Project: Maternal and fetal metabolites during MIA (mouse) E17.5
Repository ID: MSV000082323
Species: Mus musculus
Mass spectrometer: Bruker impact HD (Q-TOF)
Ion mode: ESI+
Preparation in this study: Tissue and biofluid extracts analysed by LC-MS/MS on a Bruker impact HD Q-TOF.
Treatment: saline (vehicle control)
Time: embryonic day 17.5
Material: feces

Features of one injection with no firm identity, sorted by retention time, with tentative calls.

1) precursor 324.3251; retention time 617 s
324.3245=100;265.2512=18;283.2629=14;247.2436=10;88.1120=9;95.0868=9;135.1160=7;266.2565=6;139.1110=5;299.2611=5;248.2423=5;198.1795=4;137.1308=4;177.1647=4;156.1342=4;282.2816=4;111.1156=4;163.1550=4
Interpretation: Tentative composition C21H42NO+.

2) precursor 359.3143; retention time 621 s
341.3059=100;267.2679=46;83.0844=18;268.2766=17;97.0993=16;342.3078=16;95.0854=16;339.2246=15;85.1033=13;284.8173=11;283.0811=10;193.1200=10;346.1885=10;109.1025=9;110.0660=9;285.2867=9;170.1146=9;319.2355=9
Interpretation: Ion formula C21H43O4+; adduct and structure open.

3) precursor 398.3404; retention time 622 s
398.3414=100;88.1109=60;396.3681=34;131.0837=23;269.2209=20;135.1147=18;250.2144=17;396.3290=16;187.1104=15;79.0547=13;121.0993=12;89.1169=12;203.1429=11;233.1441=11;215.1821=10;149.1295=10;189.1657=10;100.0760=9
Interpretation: Tentative composition C27H44NO+.

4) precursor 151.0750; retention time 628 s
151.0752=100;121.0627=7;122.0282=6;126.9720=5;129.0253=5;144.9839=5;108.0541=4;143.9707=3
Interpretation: C9H11O2+; most likely C9H10O2 as [M+H]+. No structure assigned.

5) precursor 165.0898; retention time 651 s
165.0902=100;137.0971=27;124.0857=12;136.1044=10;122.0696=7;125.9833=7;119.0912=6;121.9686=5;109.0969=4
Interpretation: Ion formula C10H13O2+; adduct and structure open. A better scan would help confirm this.

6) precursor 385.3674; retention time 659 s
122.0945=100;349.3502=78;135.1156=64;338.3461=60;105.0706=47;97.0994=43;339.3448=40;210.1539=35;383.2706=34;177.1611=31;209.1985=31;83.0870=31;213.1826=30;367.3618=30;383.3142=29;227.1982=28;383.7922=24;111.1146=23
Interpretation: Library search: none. Formula: undetermined. By mass alone: 135.1156 C10H15+.

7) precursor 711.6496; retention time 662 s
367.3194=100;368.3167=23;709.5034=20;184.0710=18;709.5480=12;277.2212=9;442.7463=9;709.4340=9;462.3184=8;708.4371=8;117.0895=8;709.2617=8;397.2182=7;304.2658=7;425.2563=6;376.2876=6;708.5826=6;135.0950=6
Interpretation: Probably MG O-18:0, C21H44O3, as [2M+Na]+. Another ion of the same compound would help confirm this. Confidence 0.71.
Assigned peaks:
  367.3194 = C23H43O3+

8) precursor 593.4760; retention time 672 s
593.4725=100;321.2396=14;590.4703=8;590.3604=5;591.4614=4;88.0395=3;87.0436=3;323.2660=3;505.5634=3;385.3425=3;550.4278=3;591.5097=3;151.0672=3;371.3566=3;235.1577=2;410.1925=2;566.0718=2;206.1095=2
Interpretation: Tentative composition C36H65O6+.

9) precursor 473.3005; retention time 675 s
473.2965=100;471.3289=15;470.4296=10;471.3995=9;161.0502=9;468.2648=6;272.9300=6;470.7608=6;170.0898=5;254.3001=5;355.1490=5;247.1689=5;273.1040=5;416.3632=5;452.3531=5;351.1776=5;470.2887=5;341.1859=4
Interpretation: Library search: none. Formula: undetermined.

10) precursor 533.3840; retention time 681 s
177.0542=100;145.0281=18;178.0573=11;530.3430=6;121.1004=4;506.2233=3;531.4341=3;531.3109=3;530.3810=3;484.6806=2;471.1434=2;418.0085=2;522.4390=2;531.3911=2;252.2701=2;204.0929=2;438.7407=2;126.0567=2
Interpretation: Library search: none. Ranked ion formulas (unconfirmed): C32H53O6+ (42% of fragment height).

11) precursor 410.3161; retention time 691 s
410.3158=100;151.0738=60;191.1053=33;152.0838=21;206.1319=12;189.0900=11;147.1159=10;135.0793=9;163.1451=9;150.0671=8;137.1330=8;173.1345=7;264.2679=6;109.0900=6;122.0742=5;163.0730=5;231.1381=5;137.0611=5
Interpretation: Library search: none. Formula: undetermined. By mass alone: 147.1159 C11H15+.

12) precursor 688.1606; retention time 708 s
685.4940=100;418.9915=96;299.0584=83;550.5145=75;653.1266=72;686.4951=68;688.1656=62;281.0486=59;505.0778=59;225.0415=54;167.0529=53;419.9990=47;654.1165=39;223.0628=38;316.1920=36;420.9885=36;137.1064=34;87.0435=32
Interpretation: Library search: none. Formula: undetermined. By mass alone: 137.1064 C8H13N2+, 87.0435 C4H7O2+.

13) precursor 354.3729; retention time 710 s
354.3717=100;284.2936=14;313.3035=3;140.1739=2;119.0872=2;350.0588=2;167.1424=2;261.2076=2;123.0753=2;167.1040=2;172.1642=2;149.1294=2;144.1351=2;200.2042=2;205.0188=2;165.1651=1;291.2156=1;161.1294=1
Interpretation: Tentative composition C23H48NO+.

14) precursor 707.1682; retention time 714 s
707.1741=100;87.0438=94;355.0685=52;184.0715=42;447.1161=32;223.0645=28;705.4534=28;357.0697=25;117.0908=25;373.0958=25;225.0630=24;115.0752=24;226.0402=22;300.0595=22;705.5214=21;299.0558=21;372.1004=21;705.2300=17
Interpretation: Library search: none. Formula: undetermined. By mass alone: 117.0908 C6H13O2+, 115.0752 C6H11O2+, 87.0438 C4H7O2+.

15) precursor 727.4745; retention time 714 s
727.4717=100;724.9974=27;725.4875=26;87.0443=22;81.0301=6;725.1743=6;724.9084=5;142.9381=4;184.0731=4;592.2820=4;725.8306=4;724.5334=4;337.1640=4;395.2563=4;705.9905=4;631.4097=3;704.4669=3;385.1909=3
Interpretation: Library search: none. Formula: undetermined. By mass alone: 87.0443 C4H7O2+.

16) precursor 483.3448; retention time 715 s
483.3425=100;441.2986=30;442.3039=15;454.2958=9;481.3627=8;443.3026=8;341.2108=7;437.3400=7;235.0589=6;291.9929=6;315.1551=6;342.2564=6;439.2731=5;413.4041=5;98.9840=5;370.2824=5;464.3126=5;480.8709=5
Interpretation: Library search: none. Formula: undetermined. Precursor loses C3H6 to 441.2986, CH2O2 to 437.3400.

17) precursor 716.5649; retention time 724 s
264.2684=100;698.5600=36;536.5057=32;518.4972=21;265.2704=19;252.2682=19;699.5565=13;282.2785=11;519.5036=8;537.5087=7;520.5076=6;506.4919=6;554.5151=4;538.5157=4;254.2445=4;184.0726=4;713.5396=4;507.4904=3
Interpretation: C40H78NO9+; most likely C40H77NO9 as [M+H]+. No structure assigned. A better scan would help confirm this. Confidence 0.93.
Assigned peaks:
  252.2682 = C17H34N+
  264.2684 = C18H34N+
  282.2785 = C18H36NO+
  506.4919 = C33H64NO2+
  520.5076 = C34H66NO2+

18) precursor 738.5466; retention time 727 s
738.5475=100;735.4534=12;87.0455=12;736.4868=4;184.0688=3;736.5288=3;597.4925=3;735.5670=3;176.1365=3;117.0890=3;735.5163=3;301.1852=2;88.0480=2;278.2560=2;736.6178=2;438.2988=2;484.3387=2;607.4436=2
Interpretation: Ion formula C40H77NNaO9+; adduct and structure open. Another ion of the same compound would help confirm this.

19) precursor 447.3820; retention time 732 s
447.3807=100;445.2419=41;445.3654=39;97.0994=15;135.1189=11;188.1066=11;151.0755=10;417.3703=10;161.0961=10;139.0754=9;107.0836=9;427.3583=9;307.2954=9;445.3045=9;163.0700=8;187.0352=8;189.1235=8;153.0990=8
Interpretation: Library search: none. Formula: undetermined. Precursor loses CH2O to 417.3703. By mass alone: 151.0755 C9H11O2+, 139.0754 C8H11O2+.

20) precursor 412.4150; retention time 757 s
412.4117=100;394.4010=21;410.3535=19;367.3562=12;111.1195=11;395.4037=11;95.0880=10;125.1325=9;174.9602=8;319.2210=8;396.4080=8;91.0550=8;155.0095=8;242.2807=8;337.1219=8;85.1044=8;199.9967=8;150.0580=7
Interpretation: Tentative composition C26H54NO2+.

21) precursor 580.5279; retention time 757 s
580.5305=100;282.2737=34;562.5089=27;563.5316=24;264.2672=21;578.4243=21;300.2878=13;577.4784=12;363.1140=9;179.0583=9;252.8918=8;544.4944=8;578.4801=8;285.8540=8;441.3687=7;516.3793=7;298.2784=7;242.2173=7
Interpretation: Tentative composition C36H70NO4+.

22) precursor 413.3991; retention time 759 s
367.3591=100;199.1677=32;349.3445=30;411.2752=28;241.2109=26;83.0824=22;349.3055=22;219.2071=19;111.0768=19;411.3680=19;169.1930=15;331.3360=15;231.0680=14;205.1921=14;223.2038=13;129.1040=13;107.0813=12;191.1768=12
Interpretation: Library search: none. Formula: undetermined. By mass alone: 107.0813 C3H11N2O2+.

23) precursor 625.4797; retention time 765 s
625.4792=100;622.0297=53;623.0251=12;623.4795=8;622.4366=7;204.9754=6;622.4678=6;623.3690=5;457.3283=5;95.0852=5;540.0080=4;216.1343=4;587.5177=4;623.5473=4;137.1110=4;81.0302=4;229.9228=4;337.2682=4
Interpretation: Tentative composition C38H66NaO5+. Another ion of the same compound would help confirm this.

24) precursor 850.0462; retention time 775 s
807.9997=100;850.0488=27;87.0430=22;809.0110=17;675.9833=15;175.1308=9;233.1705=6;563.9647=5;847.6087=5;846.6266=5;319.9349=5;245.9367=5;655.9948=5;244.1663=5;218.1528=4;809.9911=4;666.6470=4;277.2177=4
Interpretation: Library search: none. Formula: undetermined. Precursor loses C3H6 to 807.9997. By mass alone: 87.0430 C4H7O2+.

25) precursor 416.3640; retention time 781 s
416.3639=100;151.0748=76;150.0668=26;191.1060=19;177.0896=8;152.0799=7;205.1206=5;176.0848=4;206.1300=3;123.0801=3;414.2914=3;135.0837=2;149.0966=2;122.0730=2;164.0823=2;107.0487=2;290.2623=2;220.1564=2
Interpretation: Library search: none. Ranked ion formulas (unconfirmed): C24H51NO2P+ (70% of fragment height).
